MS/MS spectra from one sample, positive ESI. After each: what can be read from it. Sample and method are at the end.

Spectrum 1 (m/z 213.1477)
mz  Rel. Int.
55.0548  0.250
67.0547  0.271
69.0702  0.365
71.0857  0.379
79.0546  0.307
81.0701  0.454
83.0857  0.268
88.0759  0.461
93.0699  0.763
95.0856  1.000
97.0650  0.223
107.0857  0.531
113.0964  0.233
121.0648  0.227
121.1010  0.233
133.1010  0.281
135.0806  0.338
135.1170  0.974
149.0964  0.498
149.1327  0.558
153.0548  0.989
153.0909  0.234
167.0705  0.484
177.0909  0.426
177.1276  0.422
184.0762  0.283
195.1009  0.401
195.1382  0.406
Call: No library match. No formula scored well. Losses from the precursor: H2O to 195.1382, 2 H2O to 177.1276, CH2O2 + H2O to 149.1327. Low-mass fragments fit 149.1327 C11H17+, 135.1170 C10H15+, 107.0857 C8H11+, 95.0856 C7H11+, 93.0699 C7H9+, 83.0857 C6H11+, 81.0701 C6H9+, 79.0546 C6H7+, 71.0857 C5H11+, 69.0702 C5H9+, 67.0547 C5H7+, 55.0548 C4H7+. RT = 8.8 min

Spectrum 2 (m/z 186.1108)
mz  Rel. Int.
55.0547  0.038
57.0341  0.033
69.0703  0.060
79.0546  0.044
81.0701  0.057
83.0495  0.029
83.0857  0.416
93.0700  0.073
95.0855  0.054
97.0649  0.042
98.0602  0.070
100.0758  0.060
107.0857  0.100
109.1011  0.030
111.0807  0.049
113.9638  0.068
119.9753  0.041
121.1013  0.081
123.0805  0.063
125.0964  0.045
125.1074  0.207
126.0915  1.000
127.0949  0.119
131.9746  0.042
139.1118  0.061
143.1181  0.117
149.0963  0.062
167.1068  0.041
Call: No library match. No formula scored well. Low-mass fragments fit 107.0857 C8H11+, 95.0855 C7H11+, 93.0700 C7H9+, 83.0857 C6H11+, 81.0701 C6H9+. RT = 8.7 min

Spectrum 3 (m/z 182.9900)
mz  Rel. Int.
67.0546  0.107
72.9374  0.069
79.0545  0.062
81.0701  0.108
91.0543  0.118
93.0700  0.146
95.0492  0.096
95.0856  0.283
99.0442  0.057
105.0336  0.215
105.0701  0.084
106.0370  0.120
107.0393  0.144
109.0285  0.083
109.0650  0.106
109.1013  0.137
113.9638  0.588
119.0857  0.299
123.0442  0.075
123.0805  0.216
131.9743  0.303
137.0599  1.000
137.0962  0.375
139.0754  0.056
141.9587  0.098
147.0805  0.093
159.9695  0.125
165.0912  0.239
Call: Reads as inorganic or metal-containing ion. This scan alone may not settle the call. Confidence 0.78. RT = 8.7 min

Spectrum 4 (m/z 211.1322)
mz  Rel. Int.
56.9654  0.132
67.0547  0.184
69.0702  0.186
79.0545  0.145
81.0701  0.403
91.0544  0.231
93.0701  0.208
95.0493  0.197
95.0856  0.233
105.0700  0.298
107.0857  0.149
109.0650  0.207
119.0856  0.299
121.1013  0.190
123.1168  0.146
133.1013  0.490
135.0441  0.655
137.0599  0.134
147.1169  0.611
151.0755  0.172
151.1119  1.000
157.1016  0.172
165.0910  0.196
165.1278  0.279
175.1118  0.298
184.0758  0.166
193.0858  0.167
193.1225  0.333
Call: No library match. No formula scored well. Losses from the precursor: H2O to 193.1225, 2 H2O to 175.1118, C2H4O2 to 151.1119, CH2O2 + H2O to 147.1169. Low-mass fragments fit 147.1169 C11H15+, 123.1168 C9H15+, 119.0856 C9H11+, 107.0857 C8H11+, 105.0700 C8H9+, 95.0856 C7H11+, 93.0701 C7H9+, 91.0544 C7H7+, 81.0701 C6H9+, 79.0545 C6H7+, 69.0702 C5H9+, 67.0547 C5H7+. Commonly read as 91.0544 (benzyl or tropylium), though other structures fit. RT = 8.6 min

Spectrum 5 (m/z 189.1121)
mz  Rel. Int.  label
55.0184  0.256  C3H3O+
55.0548  0.431  C4H7+
67.0545  0.259  C5H7+
69.0702  0.290  C5H9+
72.0812  0.389
79.0545  0.265  C6H7+
81.0701  0.276  C6H9+
83.0857  0.503  C6H11+
87.0444  0.551  C4H7O2+
91.0541  0.270  C7H7+
93.0700  0.335  C7H9+
97.1013  0.864  C7H13+
105.0700  0.320  C8H9+
107.0857  0.426  C8H11+
111.0440  0.375  C6H7O2+
115.0389  0.380  C5H7O3+
117.0699  0.278  C9H9+
119.0857  0.259
121.9727  0.254
125.0963  0.986  C8H13O+
129.0547  0.872  C6H9O3+
130.0651  0.869
133.1011  0.281
143.0858  0.392
144.1020  0.480
147.0807  0.513
161.0964  1.000
162.0553  0.253
Call: Likely formula C9H16O4 ([M+H]+, ion C9H17O4+). Confidence 0.79. RT = 9.0 min

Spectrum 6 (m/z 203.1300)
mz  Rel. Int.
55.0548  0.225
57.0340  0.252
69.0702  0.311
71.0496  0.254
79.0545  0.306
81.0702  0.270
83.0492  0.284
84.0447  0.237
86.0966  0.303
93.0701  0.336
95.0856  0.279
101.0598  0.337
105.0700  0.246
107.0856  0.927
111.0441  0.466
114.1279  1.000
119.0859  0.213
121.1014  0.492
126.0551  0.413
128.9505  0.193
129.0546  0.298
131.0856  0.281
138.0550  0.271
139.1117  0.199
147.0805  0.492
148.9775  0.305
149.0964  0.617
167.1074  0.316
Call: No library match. No formula scored well. Low-mass fragments fit 131.0856 C10H11+, 114.1279 C7H16N+, 95.0856 C7H11+, 86.0966 C5H12N+, 81.0702 C6H9+, 71.0496 C4H7O+, 69.0702 C5H9+, 57.0340 C3H5O+, 55.0548 C4H7+. Commonly read as 86.0966 (leucine or isoleucine immonium), though other structures fit. RT = 8.9 min

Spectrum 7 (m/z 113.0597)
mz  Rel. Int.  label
55.0184  0.037
55.0548  0.027
56.9654  0.043
57.0340  0.090  C3H5O+
57.0704  0.045  C4H9+
67.0547  0.381  C5H7+
68.0499  0.029
69.0339  0.038
69.0452  0.030
69.0704  0.068  C5H9+
70.0290  0.026
70.0529  0.058
70.0655  0.026
71.0495  1.000  C4H7O+
71.9406  0.070
72.0811  0.031
72.9375  0.418
85.0286  0.044  C4H5O2+
85.0649  0.056  C5H9O+
86.0602  0.029
90.9478  0.263
95.0128  0.054
95.0493  0.115  C6H7O+
95.0857  0.208
108.9584  0.070
113.0597  0.149  precursor
Call: Likely formula C6H8O2 ([M+H]+, ion C6H9O2+). Confidence 0.86. RT = 8.8 min

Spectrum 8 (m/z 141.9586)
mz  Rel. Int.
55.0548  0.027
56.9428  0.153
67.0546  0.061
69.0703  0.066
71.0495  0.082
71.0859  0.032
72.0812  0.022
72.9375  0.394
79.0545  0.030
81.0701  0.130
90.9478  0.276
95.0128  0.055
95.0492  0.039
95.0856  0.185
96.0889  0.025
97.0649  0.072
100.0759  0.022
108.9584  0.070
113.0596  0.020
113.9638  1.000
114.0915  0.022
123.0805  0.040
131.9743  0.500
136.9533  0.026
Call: Reads as inorganic or metal-containing ion. Confidence 0.80. RT = 8.7 min

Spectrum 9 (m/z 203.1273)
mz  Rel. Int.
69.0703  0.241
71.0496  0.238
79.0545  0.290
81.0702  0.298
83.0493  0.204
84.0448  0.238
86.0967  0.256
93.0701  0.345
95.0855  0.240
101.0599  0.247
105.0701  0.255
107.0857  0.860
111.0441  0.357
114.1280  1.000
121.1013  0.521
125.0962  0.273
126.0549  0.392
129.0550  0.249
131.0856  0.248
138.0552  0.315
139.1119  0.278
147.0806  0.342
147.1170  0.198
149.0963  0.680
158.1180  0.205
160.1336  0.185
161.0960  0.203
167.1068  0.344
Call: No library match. No formula scored well. Losses from the precursor: 2 H2O to 167.1068, 3 H2O to 149.0963, CH2O2 + H2O to 139.1119. Low-mass fragments fit 95.0855 C7H11+, 86.0967 C5H12N+, 81.0702 C6H9+, 71.0496 C4H7O+, 69.0703 C5H9+. Commonly read as 86.0967 (leucine or isoleucine immonium), though other structures fit. RT = 8.7 min

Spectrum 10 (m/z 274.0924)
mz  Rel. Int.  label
60.0450  0.229  C2H6NO+
67.0547  0.071  C5H7+
81.0700  0.163  C6H9+
95.0856  0.161  C7H11+
105.0701  0.082  C8H9+
107.0856  0.098  C8H11+
110.0601  0.079  C6H8NO+
112.0394  0.100  C5H6NO2+
116.0710  0.076  C5H10NO2+
119.0854  0.080  C9H11+
121.0287  1.000  C7H5O2+
121.1012  0.073
133.1011  0.165
135.1169  0.162
145.1012  0.073
147.1173  0.098
150.0550  0.103  C8H8NO2+
151.0390  0.256  C8H7O3+
159.1172  0.096
161.1323  0.144
166.0497  0.133  C8H8NO3+
167.0344  0.485  C8H7O4+
172.0604  0.069  C7H10NO4+
179.0340  0.175  C9H7O4+
196.0608  0.166  C9H10NO4+
197.0445  0.430  C9H9O5+
255.2110  0.571
274.0928  0.283  precursor
Call: Best ion formula, uncertain: C11H16NO7+. Confidence 0.80. RT = 8.6 min.
Candidates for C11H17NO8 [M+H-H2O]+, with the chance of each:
5-N-Acetyl-2-deoxy-2,3-didehydro-neuraminic acid, CC(=O)NC1C(O)C=C(C(=O)O)OC1C(O)C(O)CO, p=18%
something else, p=82%

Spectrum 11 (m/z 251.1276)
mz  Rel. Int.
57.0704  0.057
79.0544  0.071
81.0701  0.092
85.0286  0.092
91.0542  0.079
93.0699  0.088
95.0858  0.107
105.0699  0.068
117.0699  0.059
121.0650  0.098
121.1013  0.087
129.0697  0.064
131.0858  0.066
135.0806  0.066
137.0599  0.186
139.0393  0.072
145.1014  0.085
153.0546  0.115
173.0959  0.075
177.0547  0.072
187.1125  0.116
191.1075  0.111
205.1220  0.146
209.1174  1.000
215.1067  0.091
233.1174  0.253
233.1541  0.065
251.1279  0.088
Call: Probably not a sample metabolite as such: magnesium adduct ion, MgC14H17N3+. Confidence 0.52. RT = 8.9 min

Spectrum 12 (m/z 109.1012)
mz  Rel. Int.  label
53.0392  0.111  C4H5+
55.0549  0.086  C4H7+
65.0390  0.043  C5H5+
67.0547  1.000  C5H7+
67.9353  0.437
68.9354  0.039
79.0545  0.346  C6H7+
80.0579  0.167
81.0337  0.164
81.0701  0.683  C6H9+
85.0071  0.042
87.0042  0.060
91.0543  0.091
94.0415  0.084
96.0526  0.038
105.0033  0.035
107.0491  0.067
107.0856  0.036
109.1013  0.693  precursor
Call: Composition C8H13+; not identified further. This scan alone may not settle the call. Confidence 0.96. RT = 8.7 min.
Candidates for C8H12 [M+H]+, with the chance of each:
4-Vinylcyclohexene, C=CC1CC=CCC1, p=5%
1,3-Octadiene, C1=CCCCCC=C1, p=4%
something else, p=91%

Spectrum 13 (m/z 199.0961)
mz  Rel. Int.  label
69.0703  0.188  C5H9+
74.0968  0.426
79.0545  0.185  C6H7+
81.0701  0.228  C6H9+
83.0859  0.125  C6H11+
91.0542  0.128  C7H7+
93.0701  0.466  C7H9+
95.0493  0.352  C6H7O+
95.0856  0.137  C7H11+
97.1012  0.133  C7H13+
107.0856  0.334  C8H11+
109.0650  0.224  C7H9O+
111.0805  0.160  C7H11O+
117.0701  0.190  C9H9+
121.0647  0.159  C8H9O+
121.1015  0.149
123.0442  0.216  C7H7O2+
125.0963  0.203  C8H13O+
126.9722  0.206
135.0806  0.952  C9H11O+
135.1169  0.141
139.0757  0.294  C8H11O2+
140.0469  1.000  C7H8O3+•
153.0912  0.747  C9H13O2+
155.0703  0.405  C8H11O3+
163.0757  0.329  C10H11O2+
181.0861  0.629  C10H13O3+
199.0964  0.164  precursor
Call: Likely formula C10H14O4 ([M+H]+, ion C10H15O4+). Confidence 0.80. RT = 8.8 min

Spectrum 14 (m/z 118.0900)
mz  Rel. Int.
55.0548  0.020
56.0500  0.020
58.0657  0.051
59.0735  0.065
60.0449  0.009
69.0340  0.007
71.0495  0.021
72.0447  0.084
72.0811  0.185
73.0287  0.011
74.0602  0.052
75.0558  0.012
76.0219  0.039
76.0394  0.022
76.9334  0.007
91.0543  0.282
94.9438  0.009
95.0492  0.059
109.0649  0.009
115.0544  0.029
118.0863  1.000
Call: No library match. No formula scored well. RT = 8.6 min

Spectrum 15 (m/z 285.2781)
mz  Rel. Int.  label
55.0548  0.214  C4H7+
57.0705  1.000  C4H9+
67.0546  0.131  C5H7+
69.0703  0.301  C5H9+
71.0859  0.531  C5H11+
81.0702  0.182  C6H9+
83.0493  0.047  C5H7O+
83.0858  0.221  C6H11+
85.1014  0.341  C6H13+
89.0598  0.227
93.0697  0.056  C7H9+
95.0857  0.304  C7H11+
97.0650  0.049  C6H9O+
97.1011  0.134  C7H13+
101.0597  0.061  C5H9O2+
103.0754  0.265  C5H11O2+
107.0855  0.114  C8H11+
109.1012  0.173  C8H13+
117.0912  0.044  C6H13O2+
121.1012  0.151
123.1167  0.061  C9H15+
133.1014  0.056
135.1167  0.103  C10H15+
149.0962  0.044
149.1327  0.147  C11H17+
225.0905  0.044
253.0863  0.053
285.2794  0.150  precursor
Call: [M+H]+ of C18H36O2; probably stearic acid, CCCCCCCCCCCCCCCCCC(=O)O or a near isomer. Confidence 0.81. RT = 8.8 min.
Candidates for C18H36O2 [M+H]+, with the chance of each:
stearic acid, CCCCCCCCCCCCCCCCCC(=O)O, p=25%
ethyl hexadecanoate, CCCCCCCCCCCCCCCC(=O)OCC, p=6%
something else, p=69%

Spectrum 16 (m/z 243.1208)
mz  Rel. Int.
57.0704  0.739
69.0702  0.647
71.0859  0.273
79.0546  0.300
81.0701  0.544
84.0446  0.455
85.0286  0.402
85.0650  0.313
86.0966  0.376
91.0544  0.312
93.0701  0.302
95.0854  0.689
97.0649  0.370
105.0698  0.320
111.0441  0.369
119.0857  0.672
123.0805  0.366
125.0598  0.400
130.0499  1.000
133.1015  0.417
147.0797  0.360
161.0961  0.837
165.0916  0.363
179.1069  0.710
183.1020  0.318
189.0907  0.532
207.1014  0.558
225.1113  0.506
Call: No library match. No formula scored well. Losses from the precursor: H2O to 225.1113. Low-mass fragments fit 119.0857 C9H11+, 105.0698 C8H9+, 95.0854 C7H11+, 93.0701 C7H9+, 91.0544 C7H7+, 86.0966 C5H12N+, 84.0446 C4H6NO+, 81.0701 C6H9+, 79.0546 C6H7+, 71.0859 C5H11+, 69.0702 C5H9+, 57.0704 C4H9+. Commonly read as 91.0544 (benzyl or tropylium), 86.0966 (leucine or isoleucine immonium), 84.0446 (glutamate or glutamine fragment), though other structures fit. RT = 8.6 min

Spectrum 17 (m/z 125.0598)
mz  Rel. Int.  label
53.0391  0.102  C4H5+
55.0184  0.261  C3H3O+
55.0548  0.750  C4H7+
56.9653  0.133
67.0547  0.205  C5H7+
69.0339  0.115  C4H5O+
69.0703  0.638  C5H9+
79.0181  0.162  C5H3O+
79.0545  1.000  C6H7+
80.0579  0.050
81.0338  0.426  C5H5O+
81.0701  0.262  C6H9+
83.0494  0.123  C5H7O+
83.0858  0.097
84.9599  0.907
95.0128  0.059  C5H3O2+
95.0492  0.089  C6H7O+
97.0285  0.166  C5H5O2+
97.0649  0.252  C6H9O+
97.1013  0.270
102.9483  0.084
102.9704  0.245
107.0492  0.158  C7H7O+
107.0856  0.158
110.0363  0.049
111.0441  0.052  C6H7O2+
120.9810  0.115
125.0599  0.338  precursor
Call: Likely formula C7H8O2 ([M+H]+, ion C7H9O2+). Confidence 0.85. RT = 8.7 min.
Candidates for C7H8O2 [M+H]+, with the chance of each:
Salicyl alcohol, OCc1ccccc1O, p=7%
Gastrodigenin, OCc1ccc(O)cc1, p=5%
something else, p=88%

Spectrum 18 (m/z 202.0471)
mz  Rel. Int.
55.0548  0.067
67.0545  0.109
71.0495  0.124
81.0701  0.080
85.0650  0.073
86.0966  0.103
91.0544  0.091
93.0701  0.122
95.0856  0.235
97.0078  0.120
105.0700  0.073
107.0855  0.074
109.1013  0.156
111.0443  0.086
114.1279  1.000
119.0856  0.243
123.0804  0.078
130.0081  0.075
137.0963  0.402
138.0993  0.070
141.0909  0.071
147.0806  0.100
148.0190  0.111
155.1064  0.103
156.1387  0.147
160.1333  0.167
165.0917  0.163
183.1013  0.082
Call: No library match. No formula scored well. Low-mass fragments fit 105.0700 C8H9+, 93.0701 C7H9+, 91.0544 C7H7+, 71.0495 C4H7O+, 67.0545 C5H7+, 55.0548 C4H7+. RT = 8.8 min

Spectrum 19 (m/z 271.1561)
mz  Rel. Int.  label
55.0548  0.289  C4H7+
57.0704  0.306  C4H9+
69.0704  0.306  C5H9+
81.0702  0.522  C6H9+
83.0858  0.308  C6H11+
93.0699  0.269  C7H9+
95.0855  0.504  C7H11+
97.1012  0.220  C7H13+
107.0856  0.255  C8H11+
109.1014  0.260  C8H13+
119.0855  0.224  C9H11+
121.1010  0.227
123.0806  0.220  C8H11O+
125.0964  0.316  C8H13O+
129.0656  0.293
130.0499  1.000
133.0649  0.393  C9H9O+
133.1013  0.228
147.0764  0.381
147.1169  0.297  C11H15+
157.0652  0.401  C11H9O+
159.0807  0.293  C11H11O+
171.1167  0.225  C13H15+
213.1638  0.234
217.1237  0.332  C14H17O2+
235.1327  0.516  C14H19O3+
253.1625  0.391
253.1957  0.298
Call: Best ion formula, uncertain: C14H23O5+. The call may need more than this one scan. Confidence 0.55. RT = 8.9 min

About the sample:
Species: Homo sapiens
MS platform: Q Exactive
Clinical group: healthy
Material: urine
Extract: methanol
Method: C18 positive ESI, Q Exactive
Dataset: Amerindians UrbanizationGradient
Accession: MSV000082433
